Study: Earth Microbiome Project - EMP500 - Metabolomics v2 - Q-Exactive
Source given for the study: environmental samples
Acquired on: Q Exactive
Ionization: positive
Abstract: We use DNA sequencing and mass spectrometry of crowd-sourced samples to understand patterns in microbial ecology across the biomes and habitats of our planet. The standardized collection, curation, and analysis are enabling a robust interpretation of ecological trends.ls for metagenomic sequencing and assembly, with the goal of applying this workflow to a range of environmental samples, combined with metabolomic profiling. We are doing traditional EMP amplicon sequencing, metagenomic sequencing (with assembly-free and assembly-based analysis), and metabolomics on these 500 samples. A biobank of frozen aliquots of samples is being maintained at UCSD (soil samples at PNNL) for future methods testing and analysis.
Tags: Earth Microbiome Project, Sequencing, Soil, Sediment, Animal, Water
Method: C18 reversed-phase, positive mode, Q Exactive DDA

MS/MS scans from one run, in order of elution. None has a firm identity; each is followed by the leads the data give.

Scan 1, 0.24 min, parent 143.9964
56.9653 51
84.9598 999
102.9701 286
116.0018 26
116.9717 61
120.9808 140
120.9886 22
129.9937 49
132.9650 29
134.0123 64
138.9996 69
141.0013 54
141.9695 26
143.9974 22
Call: Reads as inorganic or metal-containing ion. (p = 0.80)

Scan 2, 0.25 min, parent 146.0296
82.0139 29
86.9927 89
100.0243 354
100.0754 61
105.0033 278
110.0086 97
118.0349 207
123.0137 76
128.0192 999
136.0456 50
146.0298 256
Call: Reads as magnesium adduct ion (MgC3H8NO4+). (p = 0.95)

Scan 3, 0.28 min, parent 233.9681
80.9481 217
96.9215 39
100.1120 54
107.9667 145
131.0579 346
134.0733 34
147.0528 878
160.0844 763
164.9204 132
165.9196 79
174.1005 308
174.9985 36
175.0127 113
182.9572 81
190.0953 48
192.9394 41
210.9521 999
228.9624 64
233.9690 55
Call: Reads as inorganic or metal-containing ion. This scan alone may not settle the call. (p = 0.78)

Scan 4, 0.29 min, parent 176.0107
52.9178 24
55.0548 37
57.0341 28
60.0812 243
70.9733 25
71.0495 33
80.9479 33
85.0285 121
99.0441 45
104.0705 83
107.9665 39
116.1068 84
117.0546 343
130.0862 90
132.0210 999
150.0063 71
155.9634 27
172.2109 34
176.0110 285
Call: Tentatively Homarine, C[n+]1ccccc1C(=O)[O-] (C7H7NO2, [M+K]+). This ion alone may not settle the call. (p = 0.65).
Annotated peaks: 85.0285 = C4H5O2+; 132.0210 = C6H7KN+; 176.0110 = C7H7KNO2+ (precursor)

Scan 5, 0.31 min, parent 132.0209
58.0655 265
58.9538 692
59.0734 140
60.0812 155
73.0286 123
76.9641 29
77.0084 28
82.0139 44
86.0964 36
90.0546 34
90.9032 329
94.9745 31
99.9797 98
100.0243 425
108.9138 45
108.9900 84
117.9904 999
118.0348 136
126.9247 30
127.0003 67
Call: No annotation.

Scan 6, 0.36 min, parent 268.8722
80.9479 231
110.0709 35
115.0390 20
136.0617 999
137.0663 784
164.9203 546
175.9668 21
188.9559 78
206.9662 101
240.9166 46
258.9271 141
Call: Reads as inorganic or metal-containing ion. This scan alone may not settle the call. (p = 0.78)

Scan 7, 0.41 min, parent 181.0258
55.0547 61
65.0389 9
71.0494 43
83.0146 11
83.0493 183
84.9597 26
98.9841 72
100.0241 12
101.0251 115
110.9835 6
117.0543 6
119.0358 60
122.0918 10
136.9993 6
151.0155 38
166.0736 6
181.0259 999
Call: Tentative composition C5H10O5P+. (p = 0.67).
Ranked candidates for C5H9O5P [M+H]+: O=P12OCC(CO)(CO1)CO2, p=0.15; O=P1(O)OCC2(COC2)CO1 (in silico), p=0.04; not listed, p=0.81
Annotated peaks: 55.0547 = C4H7+; 65.0389 = C5H5+; 71.0494 = C4H7O+; 83.0493 = C5H7O+; 98.9841 = H4O4P+; 151.0155 = C4H8O4P+; 181.0259 = C5H10O5P+ (precursor)

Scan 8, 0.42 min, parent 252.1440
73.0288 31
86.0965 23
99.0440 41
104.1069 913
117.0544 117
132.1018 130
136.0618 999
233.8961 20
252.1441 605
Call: Likely formula C10H22NO6 ([M]+, ion C10H22NO6+). This scan alone may not settle the call. (p = 0.74).
Ranked candidates for C10H22NO6 [M]+: C[N+](C)(C)CCOC(=O)C(O)C(O)C(O)CO (in silico), p=0.14; not listed, p=0.86
Annotated peaks: 99.0440 = C5H7O2+; 104.1069 = C5H14NO+; 117.0544 = C5H9O3+; 132.1018 = C6H14NO2+; 252.1441 = C10H22NO6+ (precursor)

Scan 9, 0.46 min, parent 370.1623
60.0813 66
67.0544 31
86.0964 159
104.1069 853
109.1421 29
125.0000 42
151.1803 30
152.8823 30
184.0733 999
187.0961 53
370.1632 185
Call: A weak lead: LPC 6:1;O, C14H28NO8P, [M+H]+. (p = 0.86).
Annotated peaks: 60.0813 = C3H10N+; 86.0964 = C5H12N+; 104.1069 = C5H14NO+; 125.0000 = C2H6O4P+; 184.0733 = C5H15NO4P+; 187.0961 = C9H15O4+; 370.1632 = C14H29NO8P+ (precursor)

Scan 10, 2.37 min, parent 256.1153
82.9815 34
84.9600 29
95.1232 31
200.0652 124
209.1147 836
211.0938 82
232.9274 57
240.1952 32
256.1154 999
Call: Tentative composition C10H19NNaO5+.

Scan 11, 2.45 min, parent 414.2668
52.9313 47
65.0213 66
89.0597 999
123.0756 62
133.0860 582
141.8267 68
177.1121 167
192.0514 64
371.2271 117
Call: By mass alone: 133.0860 C6H13O3+, 89.0597 C4H9O2+.

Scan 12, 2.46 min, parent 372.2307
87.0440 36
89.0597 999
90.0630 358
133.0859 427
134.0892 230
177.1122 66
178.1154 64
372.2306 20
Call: Likely Octaethylene glycol, OCCOCCOCCOCCOCCOCCOCCOCCO (C16H34O9, [M+H]+). Class: Organooxygen compounds. What was isolated is the M+1 isotope of that ion. (p = 0.83)

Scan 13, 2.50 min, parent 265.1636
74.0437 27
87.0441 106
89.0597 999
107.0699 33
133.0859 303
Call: Tentative composition C12H25O6+. Class: Organooxygen compounds. (p = 0.89).
Ranked candidates: Hexaethylene glycol, OCCOCCOCCOCCOCCOCCO as [M+H-H2O]+, p=0.30; 18-Crown-6, C1COCCOCCOCCOCCOCCO1 as [M+H]+, p=0.23; not listed, p=0.47
Annotated peaks: 87.0441 = C4H7O2+; 89.0597 = C4H9O2+; 133.0859 = C6H13O3+

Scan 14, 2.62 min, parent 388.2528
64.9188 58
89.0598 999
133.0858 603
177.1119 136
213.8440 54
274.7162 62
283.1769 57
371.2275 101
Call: Likely Octaethylene glycol, OCCOCCOCCOCCOCCOCCOCCOCCO (C16H34O9, [M+NH4]+). Class: Organooxygen compounds. (p = 0.89).
Ranked candidates for C16H34O9 [M+NH4]+: Octaethylene glycol, OCCOCCOCCOCCOCCOCCOCCOCCO, p=0.89; not listed, p=0.11
Annotated peaks: 89.0598 = C4H9O2+ (piece *CCOCCO); 133.0858 = C6H13O3+ (piece *CCOCCOCCO); 177.1119 = C8H17O4+ (piece *CCOCCOCCOCCO); 371.2275 = C16H35O9+

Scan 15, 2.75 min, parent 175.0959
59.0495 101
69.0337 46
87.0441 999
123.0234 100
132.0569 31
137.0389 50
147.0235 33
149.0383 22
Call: Likely formula C8H14O4 ([M+H]+, ion C8H15O4+). (p = 0.83).
Ranked candidates for C8H14O4 [M+H]+: Fructone, CCOC(=O)CC1(C)OCCO1, p=0.30; not listed, p=0.70
Annotated peaks: 59.0495 = C3H7O+; 69.0337 = C4H5O+; 87.0441 = C4H7O2+

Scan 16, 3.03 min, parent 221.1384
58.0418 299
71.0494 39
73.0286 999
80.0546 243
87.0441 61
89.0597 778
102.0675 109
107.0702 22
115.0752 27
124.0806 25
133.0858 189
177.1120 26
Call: Tentatively 15-Crown-5, C1COCCOCCOCCOCCO1 (C10H20O5, [M+H]+). Class: Organooxygen compounds. (p = 0.67).
Ranked candidates: 15-Crown-5, C1COCCOCCOCCOCCO1 as [M+H]+, p=0.67; pentaethylene glycol, OCCOCCOCCOCCOCCO as [M+H-H2O]+, p=0.04; not listed, p=0.29
Annotated peaks: 73.0286 = C3H5O2+; 87.0441 = C4H7O2+; 89.0597 = C4H9O2+; 133.0858 = C6H13O3+
